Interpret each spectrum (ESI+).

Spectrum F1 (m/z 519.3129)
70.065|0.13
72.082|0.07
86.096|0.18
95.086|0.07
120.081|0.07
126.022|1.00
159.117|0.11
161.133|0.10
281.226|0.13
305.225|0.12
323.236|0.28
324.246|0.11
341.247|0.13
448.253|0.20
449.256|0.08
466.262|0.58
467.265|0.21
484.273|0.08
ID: Likely formula C25H43NO7S ([M+NH4]+, ion C25H47N2O7S+). Class: Steroids and steroid derivatives. Retention time: 174 s.
Ranked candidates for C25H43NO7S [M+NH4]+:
CC(CC(=O)NCCS(=O)(=O)O)C1CCC2C3C(O)C(O)C4CC(O)CCC4(C)C3CCC12C (in silico): 10%
CC(CC(=O)NCCS(=O)(=O)O)C1CCC2C3C(O)CC4CC(O)CCC4(C)C3CC(O)C12C: 8%
other: 82%
Peaks:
484.273 = C25H42NO6S+ (H2O + NH3 lost)
466.262 = C25H40NO5S+ (2 H2O + NH3 lost)
448.253 = C25H38NO4S+ (H9NO3 lost)
341.247 = C23H33O2+
281.226 = C21H29+
161.133 = C12H17+
159.117 = C12H15+
126.022 = C2H8NO3S+
120.081 = C8H10N+
95.086 = C7H11+
86.096 = C5H12N+
72.082 = C4H10N+
70.065 = C4H8N+

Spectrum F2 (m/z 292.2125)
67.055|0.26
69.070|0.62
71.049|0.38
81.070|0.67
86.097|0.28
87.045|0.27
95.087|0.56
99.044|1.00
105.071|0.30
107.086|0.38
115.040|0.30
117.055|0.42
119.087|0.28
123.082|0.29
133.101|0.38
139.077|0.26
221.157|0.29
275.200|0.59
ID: Best ion formula, uncertain: C14H30NO5+. Another ion of the same compound would help confirm this. Retention time: 175 s.
Peaks:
133.101 = C10H13+
117.055 = C5H9O3+
115.040 = C5H7O3+
107.086 = C8H11+
105.071 = C8H9+
99.044 = C5H7O2+
95.087 = C7H11+
87.045 = C4H7O2+
86.097 = C5H12N+
81.070 = C6H9+
71.049 = C4H7O+
69.070 = C5H9+
67.055 = C5H7+

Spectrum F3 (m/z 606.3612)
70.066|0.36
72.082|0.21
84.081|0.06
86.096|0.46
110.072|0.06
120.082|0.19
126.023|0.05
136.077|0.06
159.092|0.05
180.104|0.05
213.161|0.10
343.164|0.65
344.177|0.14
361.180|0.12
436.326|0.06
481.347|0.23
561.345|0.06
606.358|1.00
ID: Fragments with one fitting formula: 86.096 C5H12N+, 84.081 C5H10N+, 72.082 C4H10N+, 70.066 C4H8N+. Retention time: 175 s.

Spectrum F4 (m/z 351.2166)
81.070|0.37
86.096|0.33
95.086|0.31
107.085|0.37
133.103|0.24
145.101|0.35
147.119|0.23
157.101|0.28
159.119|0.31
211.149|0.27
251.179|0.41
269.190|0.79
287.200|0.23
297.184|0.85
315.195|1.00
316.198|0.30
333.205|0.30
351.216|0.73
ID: Mass differences fit H2O to 333.205, 2 H2O to 315.195, 3 H2O to 297.184, CH2O2 + H2O to 287.200. Fragments with one fitting formula: 157.101 C12H13+, 145.101 C11H13+, 107.085 C8H11+, 95.086 C7H11+, 86.096 C5H12N+, 81.070 C6H9+. Retention time: 175 s.

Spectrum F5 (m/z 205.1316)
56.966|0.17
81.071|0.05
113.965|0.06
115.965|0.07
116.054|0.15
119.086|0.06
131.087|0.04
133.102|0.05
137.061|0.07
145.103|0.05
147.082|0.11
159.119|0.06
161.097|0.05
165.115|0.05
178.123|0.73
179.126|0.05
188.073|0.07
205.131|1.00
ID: Best ion formula, uncertain: C10H18N2NaO+. A better scan would help confirm this. Much of the strong signal is not assigned to this ion. Retention time: 176 s.

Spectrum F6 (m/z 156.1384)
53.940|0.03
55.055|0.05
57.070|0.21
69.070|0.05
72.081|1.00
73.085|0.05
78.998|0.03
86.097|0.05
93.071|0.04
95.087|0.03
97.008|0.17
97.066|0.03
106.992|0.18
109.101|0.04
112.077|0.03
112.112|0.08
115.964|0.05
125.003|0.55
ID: Likely formula C9H17NO ([M+H]+, ion C9H18NO+). Retention time: 176 s.
Peaks:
112.112 = C7H14N+ (C2H4O lost)
86.097 = C5H12N+ (C4H6O lost)
72.081 = C4H10N+ (C5H8O lost)
69.070 = C5H9+ (C4H9NO lost)
57.070 = C4H9+ (C5H9NO lost)
55.055 = C4H7+

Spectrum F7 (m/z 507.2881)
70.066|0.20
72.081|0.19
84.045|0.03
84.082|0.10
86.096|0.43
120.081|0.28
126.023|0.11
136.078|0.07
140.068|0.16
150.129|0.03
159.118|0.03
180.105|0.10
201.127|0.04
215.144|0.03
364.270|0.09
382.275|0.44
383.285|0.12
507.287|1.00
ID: Best ion formula, uncertain: C27H43N2O5S+. Another ion of the same compound would help confirm this. Retention time: 176 s.
Peaks:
507.287 = C27H43N2O5S+ (precursor)
215.144 = C15H19O+
201.127 = C14H17O+
180.105 = C7H18NO2S+
150.129 = C10H16N+
120.081 = C8H10N+
86.096 = C5H12N+
84.082 = C5H10N+
84.045 = C4H6NO+
72.081 = C4H10N+
70.066 = C4H8N+

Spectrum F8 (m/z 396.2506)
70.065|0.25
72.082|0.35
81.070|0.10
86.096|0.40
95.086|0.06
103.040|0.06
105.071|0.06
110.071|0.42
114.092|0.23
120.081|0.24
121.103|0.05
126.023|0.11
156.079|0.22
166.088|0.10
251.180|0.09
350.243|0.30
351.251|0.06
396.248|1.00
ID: Likely formula C20H33N3O5 ([M+H]+, ion C20H34N3O5+). Class: Carboxylic acids and derivatives. Retention time: 177 s.
Ranked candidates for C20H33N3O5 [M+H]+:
O=C(O)CCCCCCCCCCCCC(=O)NC(Cc1cnc[nH]1)C(=O)O (in silico): 15%
CCCCCCCCCCOC(=O)CCC(=O)NC(Cc1cnc[nH]1)C(=O)O (in silico): 3%
other: 82%
Peaks:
396.248 = C20H34N3O5+ (precursor)
350.243 = C19H32N3O3+ (CH2O2 lost)
251.180 = C19H23+
120.081 = C8H10N+
114.092 = C6H12NO+
110.071 = C5H8N3+
105.071 = C8H9+
103.040 = C4H7O3+
95.086 = C7H11+
86.096 = C5H12N+
81.070 = C6H9+
72.082 = C4H10N+
70.065 = C4H8N+

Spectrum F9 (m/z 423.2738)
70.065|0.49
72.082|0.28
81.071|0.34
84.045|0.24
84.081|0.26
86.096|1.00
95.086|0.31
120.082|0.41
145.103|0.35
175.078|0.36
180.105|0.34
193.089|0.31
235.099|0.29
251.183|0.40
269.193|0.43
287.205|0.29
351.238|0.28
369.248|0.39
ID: Fragments with one fitting formula: 95.086 C7H11+, 86.096 C5H12N+, 84.081 C5H10N+, 84.045 C4H6NO+, 81.071 C6H9+, 72.082 C4H10N+, 70.065 C4H8N+. Retention time: 177 s.

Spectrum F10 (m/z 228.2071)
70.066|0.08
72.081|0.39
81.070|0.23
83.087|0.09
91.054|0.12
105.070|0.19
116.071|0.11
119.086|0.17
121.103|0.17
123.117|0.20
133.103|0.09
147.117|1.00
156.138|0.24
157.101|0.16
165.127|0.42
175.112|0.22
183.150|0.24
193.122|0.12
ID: Best ion formula, uncertain: C12H26N3O+. The call may need more than this one scan. Retention time: 177 s.

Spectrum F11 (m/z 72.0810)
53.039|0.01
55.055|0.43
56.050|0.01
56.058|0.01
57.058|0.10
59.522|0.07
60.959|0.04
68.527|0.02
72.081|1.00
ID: The ion is C4H10N+. Retention time: 178 s.
Peaks:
72.081 = C4H10N+ (precursor)
55.055 = C4H7+ (NH3 lost)

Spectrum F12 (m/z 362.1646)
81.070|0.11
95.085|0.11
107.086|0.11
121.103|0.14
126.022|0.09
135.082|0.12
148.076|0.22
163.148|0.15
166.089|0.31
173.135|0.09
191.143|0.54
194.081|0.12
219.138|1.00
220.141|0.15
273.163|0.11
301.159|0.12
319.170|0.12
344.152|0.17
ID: Fragments with one fitting formula: 163.148 C12H19+, 107.086 C8H11+, 95.085 C7H11+, 81.070 C6H9+. Retention time: 180 s.

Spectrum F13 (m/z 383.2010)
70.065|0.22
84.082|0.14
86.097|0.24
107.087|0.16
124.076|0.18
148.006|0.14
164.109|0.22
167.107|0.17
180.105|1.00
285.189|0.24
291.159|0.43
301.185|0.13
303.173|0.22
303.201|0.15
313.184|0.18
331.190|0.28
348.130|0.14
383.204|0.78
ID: Fragments with one fitting formula: 107.087 C8H11+, 86.097 C5H12N+, 84.082 C5H10N+, 70.065 C4H8N+. Retention time: 180 s.

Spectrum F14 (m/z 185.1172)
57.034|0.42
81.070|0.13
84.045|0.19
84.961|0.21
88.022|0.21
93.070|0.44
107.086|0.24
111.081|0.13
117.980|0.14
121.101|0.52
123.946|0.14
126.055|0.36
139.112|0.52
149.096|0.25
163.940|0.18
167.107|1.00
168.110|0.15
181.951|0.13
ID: Likely formula C10H16O3 ([M+H]+, ion C10H17O3+). Retention time: 181 s.
Peaks:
167.107 = C10H15O2+ (H2O lost)
149.096 = C10H13O+ (2 H2O lost)
139.112 = C9H15O+ (CH2O2 lost)
121.101 = C9H13+ (CH2O2 + H2O lost)
111.081 = C7H11O+ (C3H6O2 lost)
107.086 = C8H11+ (C2H6O3 lost)
93.070 = C7H9+ (C3H8O3 lost)
81.070 = C6H9+
57.034 = C3H5O+

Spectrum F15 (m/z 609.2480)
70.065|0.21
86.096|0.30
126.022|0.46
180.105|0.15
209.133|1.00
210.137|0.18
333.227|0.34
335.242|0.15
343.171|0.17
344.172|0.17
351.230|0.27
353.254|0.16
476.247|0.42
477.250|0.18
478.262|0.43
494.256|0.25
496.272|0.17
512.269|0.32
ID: Likely formula C26H41NO10S2 ([M+NH4]+, ion C26H45N2O10S2+). A better scan would help confirm this. Retention time: 182 s.
Peaks:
512.269 = C26H42NO7S+ (H3NO3S lost)
353.254 = C17H37O7+
180.105 = C7H18NO2S+
126.022 = C2H8NO3S+
86.096 = C5H12N+
70.065 = C4H8N+

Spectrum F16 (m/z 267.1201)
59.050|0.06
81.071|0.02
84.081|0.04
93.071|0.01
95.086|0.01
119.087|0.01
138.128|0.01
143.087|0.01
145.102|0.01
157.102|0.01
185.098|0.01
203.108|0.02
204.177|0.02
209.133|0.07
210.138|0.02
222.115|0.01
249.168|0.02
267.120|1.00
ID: Fragments with one fitting formula: 157.102 C12H13+, 143.087 C11H11+, 95.086 C7H11+, 93.071 C7H9+, 84.081 C5H10N+, 81.071 C6H9+, 59.050 C3H7O+. Retention time: 183 s.

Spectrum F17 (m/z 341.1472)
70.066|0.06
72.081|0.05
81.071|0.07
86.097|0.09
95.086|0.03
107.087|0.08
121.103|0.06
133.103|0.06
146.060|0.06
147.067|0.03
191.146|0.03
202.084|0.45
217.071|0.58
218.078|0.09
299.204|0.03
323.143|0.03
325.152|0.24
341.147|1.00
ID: Best ion formula, uncertain: C17H22N2NaO4+. A better scan would help confirm this. Retention time: 183 s.
Peaks:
341.147 = C17H22N2NaO4+ (precursor)
218.078 = C10H13NNaO3+
202.084 = C10H13NNaO2+
146.060 = C9H8NO+
107.087 = C8H11+
95.086 = C7H11+
86.097 = C5H12N+
81.071 = C6H9+
72.081 = C4H10N+
70.066 = C4H8N+

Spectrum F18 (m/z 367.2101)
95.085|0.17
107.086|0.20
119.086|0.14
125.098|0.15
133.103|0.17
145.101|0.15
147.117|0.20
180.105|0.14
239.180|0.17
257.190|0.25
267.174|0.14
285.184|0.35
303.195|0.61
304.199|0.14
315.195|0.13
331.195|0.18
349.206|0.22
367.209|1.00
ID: Mass differences fit CH2O2 + H2O to 303.195. Fragments with one fitting formula: 147.117 C11H15+, 145.101 C11H13+, 119.086 C9H11+, 107.086 C8H11+, 95.085 C7H11+. Retention time: 183 s.

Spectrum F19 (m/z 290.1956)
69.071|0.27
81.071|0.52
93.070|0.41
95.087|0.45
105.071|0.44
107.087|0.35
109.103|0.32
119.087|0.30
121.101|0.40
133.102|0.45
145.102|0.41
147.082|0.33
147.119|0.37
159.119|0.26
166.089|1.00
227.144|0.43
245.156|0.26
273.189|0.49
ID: Likely formula C14H24O5 ([M+NH4]+, ion C14H28NO5+). A better scan would help confirm this. Retention time: 184 s.
Peaks:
145.102 = C11H13+
133.102 = C10H13+
121.101 = C9H13+
107.087 = C8H11+
105.071 = C8H9+
95.087 = C7H11+
93.070 = C7H9+
81.071 = C6H9+
69.071 = C5H9+

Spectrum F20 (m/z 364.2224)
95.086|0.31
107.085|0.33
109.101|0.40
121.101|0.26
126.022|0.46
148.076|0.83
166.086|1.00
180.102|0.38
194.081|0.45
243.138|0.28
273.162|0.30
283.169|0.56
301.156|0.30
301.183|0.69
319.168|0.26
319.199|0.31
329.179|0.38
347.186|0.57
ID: Best ion formula, uncertain: C19H30N3O4+. A better scan would help confirm this. Retention time: 184 s.
Peaks:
319.199 = C18H27N2O3+ (CH3NO lost)
301.156 = C17H21N2O3+ (C2H9NO lost)
273.162 = C16H21N2O2+ (C3H9NO2 lost)
243.138 = C16H19O2+
194.081 = C10H12NO3+
180.102 = C10H14NO2+
166.086 = C9H12NO2+
148.076 = C9H10NO+
121.101 = C9H13+
109.101 = C8H13+
107.085 = C8H11+
95.086 = C7H11+

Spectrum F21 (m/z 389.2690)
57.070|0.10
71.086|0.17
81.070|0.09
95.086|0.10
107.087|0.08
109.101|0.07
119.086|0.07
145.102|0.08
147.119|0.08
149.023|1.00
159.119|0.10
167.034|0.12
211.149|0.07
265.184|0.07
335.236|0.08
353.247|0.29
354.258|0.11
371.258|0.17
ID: Likely formula C24H36O4 ([M+H]+, ion C24H37O4+). Retention time: 184 s.
Ranked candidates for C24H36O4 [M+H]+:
3,12-Diketocholanic acid, CC(CCC(=O)O)C1CCC2C3CCC4CC(=O)CCC4(C)C3CC(=O)C12C: 6%
CC(=O)OC1CCC2(C)C(CC=C3C2CCC2(C)C3CCC2C(C)C(=O)O)C1: 6%
other: 88%
Peaks:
371.258 = C24H35O3+ (H2O lost)
353.247 = C24H33O2+ (2 H2O lost)
335.236 = C24H31O+ (3 H2O lost)
211.149 = C16H19+
167.034 = C8H7O4+
149.023 = C8H5O3+
145.102 = C11H13+
119.086 = C9H11+
109.101 = C8H13+
107.087 = C8H11+
95.086 = C7H11+
81.070 = C6H9+
71.086 = C5H11+
57.070 = C4H9+

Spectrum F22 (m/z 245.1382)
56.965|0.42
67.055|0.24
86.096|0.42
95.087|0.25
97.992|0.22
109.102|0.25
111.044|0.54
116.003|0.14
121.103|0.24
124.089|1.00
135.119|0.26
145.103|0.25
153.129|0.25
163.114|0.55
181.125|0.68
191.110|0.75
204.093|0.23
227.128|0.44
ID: Mass differences fit H2O to 227.128. Fragments with one fitting formula: 109.102 C8H13+, 95.087 C7H11+, 86.096 C5H12N+, 67.055 C5H7+. Retention time: 186 s.

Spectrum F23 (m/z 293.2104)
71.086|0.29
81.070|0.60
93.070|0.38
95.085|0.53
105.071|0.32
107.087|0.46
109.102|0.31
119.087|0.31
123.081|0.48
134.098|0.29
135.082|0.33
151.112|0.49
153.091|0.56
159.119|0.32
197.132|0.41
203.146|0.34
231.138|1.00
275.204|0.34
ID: Likely formula C18H28O3 ([M+H]+, ion C18H29O3+). Retention time: 186 s.
Peaks:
231.138 = C15H19O2+ (C3H10O lost)
197.132 = C15H17+ (C3H12O3 lost)
153.091 = C9H13O2+
151.112 = C10H15O+
123.081 = C8H11O+
109.102 = C8H13+
107.087 = C8H11+
105.071 = C8H9+
95.085 = C7H11+
93.070 = C7H9+
81.070 = C6H9+
71.086 = C5H11+

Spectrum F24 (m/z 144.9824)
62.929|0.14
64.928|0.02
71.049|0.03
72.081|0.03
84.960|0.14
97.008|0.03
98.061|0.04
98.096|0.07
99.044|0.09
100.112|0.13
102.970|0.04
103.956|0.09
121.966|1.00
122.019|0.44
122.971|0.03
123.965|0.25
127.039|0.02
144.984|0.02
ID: Likely inorganic or metal-containing ion. Retention time: 187 s.

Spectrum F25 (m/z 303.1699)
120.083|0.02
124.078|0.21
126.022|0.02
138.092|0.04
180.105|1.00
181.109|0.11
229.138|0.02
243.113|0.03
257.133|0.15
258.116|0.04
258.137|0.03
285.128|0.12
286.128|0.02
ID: Best ion formula, uncertain: C17H23N2O3+. Possibly formed in the source. Much of the strong signal is not assigned to this ion. Retention time: 187 s.

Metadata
Sample origin: Mus musculus
Mass spectrometer: Q-Exactive
Preparation in this study: Fecal pellets extracted with 50/50 water/methanol; LC-MS/MS on a Q-Exactive.
Study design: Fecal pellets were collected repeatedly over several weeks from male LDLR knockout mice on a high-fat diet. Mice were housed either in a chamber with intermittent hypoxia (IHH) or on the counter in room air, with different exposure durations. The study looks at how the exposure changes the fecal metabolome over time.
Material: feces
Treatment: room air control
Setting: On counter
Extract: 50/50 water/methanol
Time: collection 5
Medium: high-fat diet
Genotype: LDLR knockout
Dose: 4 weeks
Cage: 12
Latitude and longitude as deposited: 32.84 N, 117.26 W
Study: Mouse Fecal Metabolites
